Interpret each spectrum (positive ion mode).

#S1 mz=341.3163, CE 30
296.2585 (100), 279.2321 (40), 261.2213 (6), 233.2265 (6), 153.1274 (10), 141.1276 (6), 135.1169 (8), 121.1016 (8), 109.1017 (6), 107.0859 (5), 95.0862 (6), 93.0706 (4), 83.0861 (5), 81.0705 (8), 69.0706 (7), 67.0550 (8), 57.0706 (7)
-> Losses from the precursor: C2H7N to 296.2585. Formula candidates: C20H41N2O2+ (score 0.56, explains 78%). The first would be C20H40N2O2 as [M+H]+. If C20H41N2O2+: fragment formulas: 296.2585 C18H34NO2+, 233.2265 C17H29+, 153.1274 C10H17O+, 141.1276 C9H17O+, 135.1169 C10H15+, 121.1016 C9H13+, 109.1017 C8H13+, 107.0859 C8H11+, 95.0862 C7H11+, 93.0706 C7H9+, 83.0861 C6H11+, 81.0705 C6H9+, 69.0706 C5H9+, 67.0550 C5H7+, 57.0706 C4H9+.

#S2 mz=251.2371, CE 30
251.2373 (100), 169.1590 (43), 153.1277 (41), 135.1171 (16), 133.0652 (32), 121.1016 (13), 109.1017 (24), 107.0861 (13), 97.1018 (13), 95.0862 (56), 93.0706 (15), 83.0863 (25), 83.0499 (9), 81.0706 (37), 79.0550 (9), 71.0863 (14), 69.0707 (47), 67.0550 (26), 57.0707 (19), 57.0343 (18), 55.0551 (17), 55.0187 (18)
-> Likely formula C17H30O ([M+H]+, ion C17H31O+). Likely class: Organooxygen compounds. Confidence 0.84.
Peak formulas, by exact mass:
- 55.0187 C3H3O+
- 55.0551 C4H7+
- 57.0343 C3H5O+
- 57.0707 C4H9+
- 67.0550 C5H7+
- 69.0707 C5H9+
- 71.0863 C5H11+
- 79.0550 C6H7+
- 81.0706 C6H9+
- 83.0499 C5H7O+
- 83.0863 C6H11+
- 93.0706 C7H9+
- 95.0862 C7H11+
- 97.1018 C7H13+
- 107.0861 C8H11+
- 109.1017 C8H13+
- 121.1016 C9H13+
- 135.1171 C10H15+
- 153.1277 C10H17O+ (loss of C7H14)
- 169.1590 C11H21O+ (loss of C6H10)
- 251.2373 C17H31O+ precursor
Candidates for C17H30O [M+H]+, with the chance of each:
- CCCCCCCCC(=O)C=CC1CCCCC1 (in silico): 0.11
- none of these: 0.89

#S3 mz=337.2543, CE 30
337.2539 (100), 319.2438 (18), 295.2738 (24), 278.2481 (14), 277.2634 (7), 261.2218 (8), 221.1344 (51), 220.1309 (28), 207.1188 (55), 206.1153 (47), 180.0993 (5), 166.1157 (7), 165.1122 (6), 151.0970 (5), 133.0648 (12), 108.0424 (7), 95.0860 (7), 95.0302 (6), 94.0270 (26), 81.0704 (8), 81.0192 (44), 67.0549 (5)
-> Losses from the precursor: H2O to 319.2438. By mass alone: 133.0648 C9H9O+, 95.0860 C7H11+, 81.0704 C6H9+, 67.0549 C5H7+.

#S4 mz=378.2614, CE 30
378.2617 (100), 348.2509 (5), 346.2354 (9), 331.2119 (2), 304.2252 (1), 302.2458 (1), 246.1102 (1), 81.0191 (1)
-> Losses from the precursor: CH2O to 348.2509, CH4O to 346.2354.

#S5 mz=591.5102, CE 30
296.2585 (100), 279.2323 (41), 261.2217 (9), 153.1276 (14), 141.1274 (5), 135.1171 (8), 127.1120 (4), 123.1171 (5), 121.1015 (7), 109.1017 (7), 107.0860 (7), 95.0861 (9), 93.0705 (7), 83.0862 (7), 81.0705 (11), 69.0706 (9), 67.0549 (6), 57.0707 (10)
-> Best ion formula, uncertain: C36H67N2O4+. Confidence 0.84.
Peak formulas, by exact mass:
- 57.0707 C4H9+
- 67.0549 C5H7+
- 69.0706 C5H9+
- 81.0705 C6H9+
- 83.0862 C6H11+
- 93.0705 C7H9+
- 95.0861 C7H11+
- 107.0860 C8H11+
- 109.1017 C8H13+
- 121.1015 C9H13+
- 123.1171 C9H15+
- 127.1120 C8H15O+
- 135.1171 C10H15+
- 141.1274 C9H17O+
- 153.1276 C10H17O+
- 261.2217 C18H29O+
- 279.2323 C18H31O2+
- 296.2585 C18H34NO2+

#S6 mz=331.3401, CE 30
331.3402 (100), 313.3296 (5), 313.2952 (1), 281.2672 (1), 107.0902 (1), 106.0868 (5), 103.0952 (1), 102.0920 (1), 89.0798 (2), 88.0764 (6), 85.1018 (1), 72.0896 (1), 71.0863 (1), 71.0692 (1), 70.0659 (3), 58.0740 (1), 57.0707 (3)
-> Losses from the precursor: H2O to 313.3296. By mass alone: 106.0868 C4H12NO2+, 102.0920 C5H12NO+, 88.0764 C4H10NO+, 85.1018 C6H13+, 71.0863 C5H11+, 70.0659 C4H8N+. Possible markers: 70.0659 (proline immonium).

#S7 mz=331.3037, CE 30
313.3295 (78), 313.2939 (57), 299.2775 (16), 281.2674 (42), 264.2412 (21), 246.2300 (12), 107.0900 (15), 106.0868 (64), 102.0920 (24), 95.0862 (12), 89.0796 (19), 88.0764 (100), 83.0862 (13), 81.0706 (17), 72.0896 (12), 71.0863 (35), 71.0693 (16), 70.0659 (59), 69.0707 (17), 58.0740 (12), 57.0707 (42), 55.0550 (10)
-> The ion is C19H40NO3+. What was isolated is the M+1 isotope of that ion. Confidence 0.98.

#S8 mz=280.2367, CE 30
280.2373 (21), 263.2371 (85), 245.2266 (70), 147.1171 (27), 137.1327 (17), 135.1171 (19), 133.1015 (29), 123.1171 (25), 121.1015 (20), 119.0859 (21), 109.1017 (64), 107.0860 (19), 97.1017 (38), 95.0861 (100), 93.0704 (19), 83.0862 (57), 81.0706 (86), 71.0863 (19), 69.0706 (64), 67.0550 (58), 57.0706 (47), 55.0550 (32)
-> By mass alone: 147.1171 C11H15+, 137.1327 C10H17+, 135.1171 C10H15+, 133.1015 C10H13+, 123.1171 C9H15+, 121.1015 C9H13+, 119.0859 C9H11+, 97.1017 C7H13+, 83.0862 C6H11+, 71.0863 C5H11+, 69.0706 C5H9+, 67.0550 C5H7+.

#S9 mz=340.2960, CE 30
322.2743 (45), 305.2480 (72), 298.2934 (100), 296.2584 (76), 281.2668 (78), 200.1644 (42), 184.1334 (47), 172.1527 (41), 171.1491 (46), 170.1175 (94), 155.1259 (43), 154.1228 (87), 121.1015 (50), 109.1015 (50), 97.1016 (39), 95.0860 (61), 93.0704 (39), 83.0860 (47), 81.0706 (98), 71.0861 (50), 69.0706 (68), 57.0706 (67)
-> By mass alone: 154.1228 C9H16NO+, 121.1015 C9H13+, 109.1015 C8H13+, 97.1016 C7H13+, 95.0860 C7H11+, 93.0704 C7H9+, 83.0860 C6H11+, 81.0706 C6H9+, 71.0861 C5H11+, 69.0706 C5H9+.

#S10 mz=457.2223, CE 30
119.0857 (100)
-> Best ion formula, uncertain: C26H33O7+. This ion alone may not settle the call. Confidence 0.74.
Peak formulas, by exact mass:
- 119.0857 C9H11+

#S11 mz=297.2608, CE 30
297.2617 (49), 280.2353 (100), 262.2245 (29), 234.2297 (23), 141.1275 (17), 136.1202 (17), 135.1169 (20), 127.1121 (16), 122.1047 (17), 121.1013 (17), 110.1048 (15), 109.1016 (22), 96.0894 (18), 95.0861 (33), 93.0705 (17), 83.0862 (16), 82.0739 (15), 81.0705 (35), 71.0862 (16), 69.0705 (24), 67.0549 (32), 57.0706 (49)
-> Best ion formula, uncertain: C18H34NO2+. What was isolated is the M+1 isotope of that ion. Confidence 0.87.

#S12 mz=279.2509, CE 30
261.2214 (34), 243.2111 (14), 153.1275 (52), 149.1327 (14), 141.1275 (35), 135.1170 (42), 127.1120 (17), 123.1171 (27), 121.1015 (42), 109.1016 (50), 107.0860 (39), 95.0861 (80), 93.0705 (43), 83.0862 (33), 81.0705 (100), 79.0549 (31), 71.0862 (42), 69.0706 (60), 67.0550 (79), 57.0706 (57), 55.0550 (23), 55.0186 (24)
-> Best ion formula, uncertain: C18H32NO+. What was isolated is the M+1 isotope of that ion. Confidence 0.60.

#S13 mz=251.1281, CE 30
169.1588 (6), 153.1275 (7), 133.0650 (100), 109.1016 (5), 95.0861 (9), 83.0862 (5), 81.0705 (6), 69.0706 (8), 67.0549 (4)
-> Likely formula C14H18O4 ([M+H]+, ion C14H19O4+). Confidence 0.71.
Peak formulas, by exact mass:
- 67.0549 C5H7+
- 69.0706 C5H9+
- 81.0705 C6H9+
- 83.0862 C6H11+
- 95.0861 C7H11+
- 109.1016 C8H13+
- 133.0650 C9H9O+
- 153.1275 C10H17O+ (loss of C4H2O3)

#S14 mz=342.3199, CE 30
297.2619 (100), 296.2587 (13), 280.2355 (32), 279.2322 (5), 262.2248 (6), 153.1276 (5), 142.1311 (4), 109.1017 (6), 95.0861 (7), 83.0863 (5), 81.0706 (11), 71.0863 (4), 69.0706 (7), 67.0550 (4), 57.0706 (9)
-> Losses from the precursor: C2H7N to 297.2619. By mass alone: 109.1017 C8H13+, 95.0861 C7H11+, 81.0706 C6H9+, 69.0706 C5H9+.

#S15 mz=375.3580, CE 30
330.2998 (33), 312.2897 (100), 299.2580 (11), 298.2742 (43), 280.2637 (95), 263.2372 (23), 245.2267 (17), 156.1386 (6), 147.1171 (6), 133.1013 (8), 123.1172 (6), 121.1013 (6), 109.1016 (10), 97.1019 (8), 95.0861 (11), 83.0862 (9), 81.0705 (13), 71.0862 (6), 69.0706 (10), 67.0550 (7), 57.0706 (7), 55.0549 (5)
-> By mass alone: 156.1386 C9H18NO+, 147.1171 C11H15+, 133.1013 C10H13+, 123.1172 C9H15+, 121.1013 C9H13+, 109.1016 C8H13+, 97.1019 C7H13+, 95.0861 C7H11+, 83.0862 C6H11+, 81.0705 C6H9+, 71.0862 C5H11+, 69.0706 C5H9+, 67.0550 C5H7+, 55.0549 C4H7+.

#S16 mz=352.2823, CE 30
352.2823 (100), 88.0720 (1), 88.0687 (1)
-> The ion is C19H39NNaO3+. This ion alone may not settle the call.

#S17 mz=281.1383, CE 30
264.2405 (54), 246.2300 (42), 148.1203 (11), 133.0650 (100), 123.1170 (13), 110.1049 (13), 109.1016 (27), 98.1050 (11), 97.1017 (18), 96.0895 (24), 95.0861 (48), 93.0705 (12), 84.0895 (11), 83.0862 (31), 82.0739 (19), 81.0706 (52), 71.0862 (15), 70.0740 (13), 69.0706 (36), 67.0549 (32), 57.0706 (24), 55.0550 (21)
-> Likely formula C15H20O5 ([M+H]+, ion C15H21O5+). Confidence 0.79.
Peak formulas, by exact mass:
- 55.0550 C4H7+
- 57.0706 C4H9+
- 67.0549 C5H7+
- 69.0706 C5H9+
- 71.0862 C5H11+
- 81.0706 C6H9+
- 83.0862 C6H11+
- 93.0705 C7H9+
- 95.0861 C7H11+
- 97.1017 C7H13+
- 109.1016 C8H13+
- 123.1170 C9H15+
- 133.0650 C9H9O+

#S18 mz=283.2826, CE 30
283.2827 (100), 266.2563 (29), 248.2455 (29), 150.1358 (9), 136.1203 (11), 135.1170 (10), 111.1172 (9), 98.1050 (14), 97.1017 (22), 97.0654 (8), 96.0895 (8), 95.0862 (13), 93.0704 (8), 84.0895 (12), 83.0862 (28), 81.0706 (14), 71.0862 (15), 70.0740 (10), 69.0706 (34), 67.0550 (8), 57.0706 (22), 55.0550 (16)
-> Losses from the precursor: NH3 to 266.2563, H2O + NH3 to 248.2455. By mass alone: 83.0862 C6H11+, 81.0706 C6H9+, 71.0862 C5H11+, 69.0706 C5H9+, 67.0550 C5H7+.

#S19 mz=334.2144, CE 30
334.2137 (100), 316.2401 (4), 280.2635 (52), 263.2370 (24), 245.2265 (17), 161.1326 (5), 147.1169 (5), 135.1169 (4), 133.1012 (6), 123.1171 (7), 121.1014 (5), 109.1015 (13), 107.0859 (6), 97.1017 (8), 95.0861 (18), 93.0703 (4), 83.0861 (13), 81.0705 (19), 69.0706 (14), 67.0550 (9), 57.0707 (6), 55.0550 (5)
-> The ion is C18H33KNO2+. This ion alone may not settle the call. Confidence 0.92.
Peak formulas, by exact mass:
- 55.0550 C4H7+
- 57.0707 C4H9+
- 67.0550 C5H7+
- 69.0706 C5H9+
- 81.0705 C6H9+
- 83.0861 C6H11+
- 93.0703 C7H9+
- 95.0861 C7H11+
- 97.1017 C7H13+
- 107.0859 C8H11+
- 109.1015 C8H13+
- 121.1014 C9H13+
- 123.1171 C9H15+
- 133.1012 C10H13+
- 135.1169 C10H15+
- 147.1169 C11H15+
- 161.1326 C12H17+
- 245.2265 C18H29+ (loss of H4KNO2)
- 263.2370 C18H31O+ (loss of H2KNO)
- 334.2137 C18H33KNO2+ precursor

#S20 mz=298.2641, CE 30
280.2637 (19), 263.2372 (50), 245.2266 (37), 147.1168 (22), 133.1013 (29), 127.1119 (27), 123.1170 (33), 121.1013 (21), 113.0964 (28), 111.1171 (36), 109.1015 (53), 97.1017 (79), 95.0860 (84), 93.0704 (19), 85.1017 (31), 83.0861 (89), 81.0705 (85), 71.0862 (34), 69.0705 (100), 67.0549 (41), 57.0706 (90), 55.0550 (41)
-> By mass alone: 97.1017 C7H13+, 95.0860 C7H11+, 93.0704 C7H9+, 85.1017 C6H13+, 83.0861 C6H11+, 81.0705 C6H9+, 71.0862 C5H11+, 69.0705 C5H9+, 67.0549 C5H7+, 57.0706 C4H9+.

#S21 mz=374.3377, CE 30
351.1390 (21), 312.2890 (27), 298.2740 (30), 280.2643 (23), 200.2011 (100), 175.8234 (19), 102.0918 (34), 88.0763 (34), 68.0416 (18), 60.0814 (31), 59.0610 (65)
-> By mass alone: 102.0918 C5H12NO+, 88.0763 C4H10NO+, 60.0814 C3H10N+, 59.0610 C2H7N2+. Formula candidates: C20H44N3O3+ (score 0.15, explains 63%).

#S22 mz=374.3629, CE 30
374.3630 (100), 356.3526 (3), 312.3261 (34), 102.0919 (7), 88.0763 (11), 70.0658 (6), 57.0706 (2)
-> The ion is C22H48NO3+.
